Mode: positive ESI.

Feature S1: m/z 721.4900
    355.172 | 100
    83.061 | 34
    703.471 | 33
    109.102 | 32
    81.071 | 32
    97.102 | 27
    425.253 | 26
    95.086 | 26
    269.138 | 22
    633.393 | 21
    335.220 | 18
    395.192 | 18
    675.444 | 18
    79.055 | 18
By mass alone: 109.102 C8H13+, 83.061 C4H7N2+. No formula scored well. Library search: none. Eluted at 808 s.

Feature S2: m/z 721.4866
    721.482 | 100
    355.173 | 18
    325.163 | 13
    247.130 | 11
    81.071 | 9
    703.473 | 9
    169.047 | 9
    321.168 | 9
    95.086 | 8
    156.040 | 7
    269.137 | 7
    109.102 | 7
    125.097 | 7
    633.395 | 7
By mass alone: 125.097 C8H13O+. No formula scored well. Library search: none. Eluted at 802 s.

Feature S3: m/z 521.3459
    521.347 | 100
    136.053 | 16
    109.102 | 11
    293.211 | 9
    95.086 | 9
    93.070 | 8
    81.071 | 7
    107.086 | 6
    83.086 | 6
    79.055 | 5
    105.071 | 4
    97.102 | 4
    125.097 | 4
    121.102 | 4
By mass alone: 125.097 C8H13O+, 109.102 C8H13+, 95.086 C7H11+, 93.070 C7H9+. No formula scored well. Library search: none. Eluted at 788 s.

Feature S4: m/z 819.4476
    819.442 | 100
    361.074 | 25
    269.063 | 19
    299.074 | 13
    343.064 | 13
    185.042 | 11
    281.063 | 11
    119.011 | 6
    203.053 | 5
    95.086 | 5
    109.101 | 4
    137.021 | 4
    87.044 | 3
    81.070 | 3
By mass alone: 109.101 C8H13+, 95.086 C7H11+, 87.044 C4H7O2+, 81.070 C6H9+. No formula scored well. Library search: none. Eluted at 814 s.

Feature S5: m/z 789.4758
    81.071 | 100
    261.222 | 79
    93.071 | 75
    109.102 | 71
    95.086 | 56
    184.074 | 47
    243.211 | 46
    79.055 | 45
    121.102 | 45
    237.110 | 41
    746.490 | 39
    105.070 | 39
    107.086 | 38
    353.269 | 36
By mass alone: 121.102 C9H13+, 109.102 C8H13+, 107.086 C8H11+, 105.070 C8H9+. No formula scored well. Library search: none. Eluted at 771 s.

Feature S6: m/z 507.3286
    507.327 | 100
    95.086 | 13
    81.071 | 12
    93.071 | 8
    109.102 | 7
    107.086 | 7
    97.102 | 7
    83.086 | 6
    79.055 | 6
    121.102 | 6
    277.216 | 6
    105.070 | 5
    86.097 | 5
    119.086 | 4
By mass alone: 121.102 C9H13+, 119.086 C9H11+, 107.086 C8H11+, 105.070 C8H9+, 86.097 C5H12N+, 79.055 C6H7+. Commonly read as 86.097 (leucine or isoleucine immonium), though other structures fit. No formula scored well. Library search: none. Eluted at 762 s.

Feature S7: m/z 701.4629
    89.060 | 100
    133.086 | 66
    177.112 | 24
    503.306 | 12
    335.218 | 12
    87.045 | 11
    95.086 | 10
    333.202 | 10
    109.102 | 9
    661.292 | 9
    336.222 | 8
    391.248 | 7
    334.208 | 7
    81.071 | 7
By mass alone: 133.086 C6H13O3+, 109.102 C8H13+, 95.086 C7H11+, 89.060 C4H9O2+, 87.045 C4H7O2+. Commonly read as 133.086 (polyethylene glycol unit), 89.060 (polyethylene glycol unit), though other structures fit. No formula scored well. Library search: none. Eluted at 809 s.

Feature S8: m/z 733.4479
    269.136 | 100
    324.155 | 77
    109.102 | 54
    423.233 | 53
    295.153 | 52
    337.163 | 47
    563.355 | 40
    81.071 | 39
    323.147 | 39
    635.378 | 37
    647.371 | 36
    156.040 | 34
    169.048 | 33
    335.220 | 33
By mass alone: 109.102 C8H13+. No formula scored well. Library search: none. Eluted at 768 s.

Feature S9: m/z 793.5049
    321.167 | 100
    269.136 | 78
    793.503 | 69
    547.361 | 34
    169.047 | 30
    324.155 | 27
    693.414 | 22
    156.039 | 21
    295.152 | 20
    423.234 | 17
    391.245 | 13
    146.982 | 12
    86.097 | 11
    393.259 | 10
By mass alone: 86.097 C5H12N+. No formula scored well. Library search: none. Eluted at 781 s.

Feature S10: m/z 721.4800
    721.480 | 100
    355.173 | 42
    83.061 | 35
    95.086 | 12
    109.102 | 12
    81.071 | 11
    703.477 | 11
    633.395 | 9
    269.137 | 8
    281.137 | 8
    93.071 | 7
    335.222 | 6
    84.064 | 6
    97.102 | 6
By mass alone: 109.102 C8H13+, 97.102 C7H13+, 95.086 C7H11+, 83.061 C4H7N2+. No formula scored well. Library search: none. Eluted at 813 s.

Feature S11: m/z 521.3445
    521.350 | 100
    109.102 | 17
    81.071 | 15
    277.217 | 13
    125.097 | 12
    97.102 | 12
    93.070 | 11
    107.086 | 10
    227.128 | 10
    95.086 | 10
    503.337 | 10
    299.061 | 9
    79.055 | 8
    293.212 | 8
By mass alone: 125.097 C8H13O+, 109.102 C8H13+, 107.086 C8H11+, 97.102 C7H13+, 95.086 C7H11+, 93.070 C7H9+. No formula scored well. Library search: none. Eluted at 772 s.

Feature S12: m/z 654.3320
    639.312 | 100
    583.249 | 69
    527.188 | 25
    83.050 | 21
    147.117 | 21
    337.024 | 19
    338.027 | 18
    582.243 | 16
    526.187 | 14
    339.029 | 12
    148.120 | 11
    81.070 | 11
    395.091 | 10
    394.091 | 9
Tentative composition C33H54NO8P2+. This scan alone may not settle the call. Eluted at 816 s.

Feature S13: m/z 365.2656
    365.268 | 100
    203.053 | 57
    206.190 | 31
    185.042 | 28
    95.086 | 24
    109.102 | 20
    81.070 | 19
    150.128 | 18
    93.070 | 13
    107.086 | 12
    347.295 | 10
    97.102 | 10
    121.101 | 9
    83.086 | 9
By mass alone: 150.128 C10H16N+, 121.101 C9H13+, 109.102 C8H13+, 107.086 C8H11+, 97.102 C7H13+, 95.086 C7H11+, 93.070 C7H9+, 83.086 C6H11+, 81.070 C6H9+. No formula scored well. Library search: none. Eluted at 784 s.

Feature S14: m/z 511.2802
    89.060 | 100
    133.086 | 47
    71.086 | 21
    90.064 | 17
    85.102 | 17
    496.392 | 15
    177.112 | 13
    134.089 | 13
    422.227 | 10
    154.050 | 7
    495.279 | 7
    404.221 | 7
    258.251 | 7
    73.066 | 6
Ion C29H39N2O6+, likely [M+H]+ of C29H38N2O6; structure open. This scan alone may not settle the call. Estimated probability 0.83. Eluted at 799 s.
Peaks: 71.086 C5H11+; 73.066 C4H9O+; 85.102 C6H13+; 154.050 C7H8NO3+

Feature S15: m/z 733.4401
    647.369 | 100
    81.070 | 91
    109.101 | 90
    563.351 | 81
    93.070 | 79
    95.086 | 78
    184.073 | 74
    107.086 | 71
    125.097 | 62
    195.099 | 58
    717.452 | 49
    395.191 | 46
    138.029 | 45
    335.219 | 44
By mass alone: 125.097 C8H13O+, 109.101 C8H13+, 107.086 C8H11+, 95.086 C7H11+, 93.070 C7H9+, 81.070 C6H9+. Ranked ion formulas (unconfirmed): C41H62N2NaO8+, score 0.10. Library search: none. Eluted at 807 s.

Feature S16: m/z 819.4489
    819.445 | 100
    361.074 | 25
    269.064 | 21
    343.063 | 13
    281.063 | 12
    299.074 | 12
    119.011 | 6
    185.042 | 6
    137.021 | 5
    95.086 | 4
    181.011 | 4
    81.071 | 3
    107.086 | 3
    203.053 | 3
By mass alone: 107.086 C8H11+, 95.086 C7H11+. No formula scored well. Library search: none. Eluted at 796 s.

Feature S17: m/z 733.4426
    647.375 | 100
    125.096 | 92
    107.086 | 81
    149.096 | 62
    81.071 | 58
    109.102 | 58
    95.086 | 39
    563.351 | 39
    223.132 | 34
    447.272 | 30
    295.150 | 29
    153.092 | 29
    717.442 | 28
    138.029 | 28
By mass alone: 153.092 C9H13O2+, 149.096 C10H13O+, 125.096 C8H13O+, 109.102 C8H13+, 107.086 C8H11+, 95.086 C7H11+. No formula scored well. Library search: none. Eluted at 799 s.

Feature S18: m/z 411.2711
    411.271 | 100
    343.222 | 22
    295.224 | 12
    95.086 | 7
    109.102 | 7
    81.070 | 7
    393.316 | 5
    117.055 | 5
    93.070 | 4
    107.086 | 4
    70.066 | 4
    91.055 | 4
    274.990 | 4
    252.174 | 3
By mass alone: 117.055 C5H9O3+, 109.102 C8H13+, 107.086 C8H11+, 93.070 C7H9+, 91.055 C7H7+, 81.070 C6H9+, 70.066 C4H8N+. Commonly read as 91.055 (benzyl or tropylium), 70.066 (proline immonium), though other structures fit. No formula scored well. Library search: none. Eluted at 799 s.

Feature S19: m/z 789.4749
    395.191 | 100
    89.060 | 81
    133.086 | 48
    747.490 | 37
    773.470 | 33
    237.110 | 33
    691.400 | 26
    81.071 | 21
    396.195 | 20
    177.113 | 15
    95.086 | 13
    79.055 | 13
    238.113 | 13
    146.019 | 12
Tentatively COC1CC(CC2CCC(C)C(C(C)C(=O)O)O2)OC2(OC(C)(C3CCC(C)(C4OC(C5OC(O)(COC(C)=O)C(C)CC5C)CC4C)O3)CC2C)C1C or a related isomer (C42H70O12, [M+Na]+). This ion alone may not settle the call. Estimated probability 0.52. Eluted at 810 s.
Peaks: 79.055 C6H7+; 81.071 C6H9+; 95.086 C7H11+; 237.110 C11H18NaO4+; 395.191 C17H31O10+

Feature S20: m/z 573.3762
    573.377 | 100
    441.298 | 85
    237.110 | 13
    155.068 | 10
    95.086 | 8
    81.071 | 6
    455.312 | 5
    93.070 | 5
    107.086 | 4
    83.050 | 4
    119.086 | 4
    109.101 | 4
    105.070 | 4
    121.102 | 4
Tentative composition C32H54NaO7+. This ion alone may not settle the call. Estimated probability 0.72. Eluted at 765 s.
Peaks: 81.071 C6H9+; 83.050 C5H7O+; 93.070 C7H9+; 95.086 C7H11+; 105.070 C8H9+; 107.086 C8H11+; 109.101 C8H13+; 119.086 C9H11+; 121.102 C9H13+; 155.068 C6H12NaO3+; 237.110 C11H18NaO4+; 441.298 C26H42NaO4+; 573.377 C32H54NaO7+ precursor

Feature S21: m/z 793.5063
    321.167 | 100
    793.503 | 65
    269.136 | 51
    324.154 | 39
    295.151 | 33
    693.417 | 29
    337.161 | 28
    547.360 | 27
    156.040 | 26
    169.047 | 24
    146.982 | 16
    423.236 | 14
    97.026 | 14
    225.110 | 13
No formula scored well. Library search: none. Eluted at 786 s.

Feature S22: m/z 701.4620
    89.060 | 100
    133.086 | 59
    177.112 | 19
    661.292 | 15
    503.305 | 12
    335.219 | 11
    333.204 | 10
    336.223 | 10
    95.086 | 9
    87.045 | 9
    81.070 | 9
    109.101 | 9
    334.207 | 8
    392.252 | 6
By mass alone: 133.086 C6H13O3+, 109.101 C8H13+, 95.086 C7H11+, 89.060 C4H9O2+, 87.045 C4H7O2+, 81.070 C6H9+. Commonly read as 133.086 (polyethylene glycol unit), 89.060 (polyethylene glycol unit), though other structures fit. No formula scored well. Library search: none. Eluted at 809 s.

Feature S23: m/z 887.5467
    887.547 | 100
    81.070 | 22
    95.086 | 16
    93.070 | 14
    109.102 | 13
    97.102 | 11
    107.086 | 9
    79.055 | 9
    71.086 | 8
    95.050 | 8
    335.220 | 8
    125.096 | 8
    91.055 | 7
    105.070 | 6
By mass alone: 125.096 C8H13O+, 109.102 C8H13+, 107.086 C8H11+, 105.070 C8H9+, 97.102 C7H13+, 95.086 C7H11+, 93.070 C7H9+, 91.055 C7H7+, 81.070 C6H9+. Commonly read as 91.055 (benzyl or tropylium), though other structures fit. No formula scored well. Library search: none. Eluted at 804 s.

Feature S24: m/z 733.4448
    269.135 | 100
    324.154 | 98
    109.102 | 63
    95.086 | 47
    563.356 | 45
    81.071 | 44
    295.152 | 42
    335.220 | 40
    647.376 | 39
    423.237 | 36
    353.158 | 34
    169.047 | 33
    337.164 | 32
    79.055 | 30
By mass alone: 109.102 C8H13+, 95.086 C7H11+. No formula scored well. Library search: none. Eluted at 769 s.

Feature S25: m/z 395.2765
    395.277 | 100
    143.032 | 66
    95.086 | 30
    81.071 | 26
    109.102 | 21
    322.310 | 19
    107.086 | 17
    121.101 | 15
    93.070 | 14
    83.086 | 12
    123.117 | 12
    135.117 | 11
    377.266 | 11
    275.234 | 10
Precursor loses H2O to 377.266. By mass alone: 135.117 C10H15+, 123.117 C9H15+, 121.101 C9H13+, 109.102 C8H13+, 107.086 C8H11+, 95.086 C7H11+, 93.070 C7H9+, 83.086 C6H11+. No formula scored well. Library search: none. Eluted at 784 s.

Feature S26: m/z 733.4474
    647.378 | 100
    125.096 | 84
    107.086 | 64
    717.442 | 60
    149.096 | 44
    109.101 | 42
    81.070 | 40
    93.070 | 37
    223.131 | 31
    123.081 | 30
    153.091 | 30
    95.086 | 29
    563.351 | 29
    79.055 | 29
Ion C39H66NaO11+, likely [M+Na]+ of C39H66O11; structure open. This scan alone may not settle the call. Estimated probability 0.82. Eluted at 796 s.
Peaks: 79.055 C6H7+; 81.070 C6H9+; 93.070 C7H9+; 95.086 C7H11+; 107.086 C8H11+; 109.101 C8H13+; 123.081 C8H11O+; 125.096 C8H13O+; 149.096 C10H13O+; 153.091 C9H13O2+; 223.131 C11H20NaO3+; 647.378 C34H56NaO10+ loss of C5H10O
Ranked candidates for C39H66O11 [M+Na]+: O-Demethylabierixin, CC(=CC(C)C(=O)O)CCC(O)CC1CC(O)C(C)C2(O1)OC(C)(C1CCC(C)(C3OC(C4OC(O)(CO)C(C)CC4C)CC3C)O1)CC2C (0.15); CC1CC(C)C(O)(CO)OC1C1CC(C)C(C2(C)CCC(C3(C)CC(C)C4(OC(CC5CCC(C)C(C(C)C(=O)O)O5)CC(O)C4C)O3)O2)O1 (in silico) (0.11); not listed (0.74)

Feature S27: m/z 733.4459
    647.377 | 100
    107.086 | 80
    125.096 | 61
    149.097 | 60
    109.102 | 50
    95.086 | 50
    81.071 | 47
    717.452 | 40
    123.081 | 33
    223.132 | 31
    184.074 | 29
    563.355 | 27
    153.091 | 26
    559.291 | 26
By mass alone: 153.091 C9H13O2+, 149.097 C10H13O+, 125.096 C8H13O+, 123.081 C8H11O+, 109.102 C8H13+, 107.086 C8H11+, 95.086 C7H11+. No formula scored well. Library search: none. Eluted at 798 s.

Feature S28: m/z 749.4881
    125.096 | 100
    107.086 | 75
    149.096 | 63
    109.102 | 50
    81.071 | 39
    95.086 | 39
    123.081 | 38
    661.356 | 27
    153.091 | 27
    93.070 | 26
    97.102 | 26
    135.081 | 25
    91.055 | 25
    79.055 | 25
By mass alone: 135.081 C9H11O+, 125.096 C8H13O+, 123.081 C8H11O+, 109.102 C8H13+, 107.086 C8H11+, 97.102 C7H13+, 95.086 C7H11+, 93.070 C7H9+, 79.055 C6H7+. No formula scored well. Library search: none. Eluted at 782 s.

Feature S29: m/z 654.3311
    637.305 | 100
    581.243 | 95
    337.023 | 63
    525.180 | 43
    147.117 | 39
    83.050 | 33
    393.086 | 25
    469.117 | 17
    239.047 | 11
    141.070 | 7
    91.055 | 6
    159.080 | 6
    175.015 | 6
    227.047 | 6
[M+NH4]+ of C33H50O8P2; best candidate, uncertain: CC(C)(C)c1ccc(OP2(=O)OCC3(CO2)COP(=O)(Oc2ccc(C(C)(C)C)cc2C(C)(C)C)OC3)c(C(C)(C)C)c1. Class: Organic phosphoric acids and derivatives. Estimated probability 0.65. Eluted at 812 s.
Peaks: 83.050 C5H7O+; 91.055 C7H7+; 141.070 C11H9+; 147.117 C11H15+; 159.080 C11H11O+; 175.015 C6H8O4P+; 227.047 C10H12O4P+; 239.047 C11H12O4P+; 337.023 C11H15O8P2+; 393.086 C15H23O8P2+; 469.117 C21H27O8P2+; 525.180 C25H35O8P2+; 581.243 C29H43O8P2+ loss of C4H11N; 637.305 C33H51O8P2+ loss of NH3
Ranked candidates for C33H50O8P2 [M+NH4]+: CC(C)(C)c1ccc(OP2(=O)OCC3(CO2)COP(=O)(Oc2ccc(C(C)(C)C)cc2C(C)(C)C)OC3)c(C(C)(C)C)c1 (0.65); not listed (0.35)

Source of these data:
Organism or sample type: Streptomyces clavuligerus
MS platform: Q Exactive
This injection: genotype: nocE overexpression; extract: methanol
Dataset: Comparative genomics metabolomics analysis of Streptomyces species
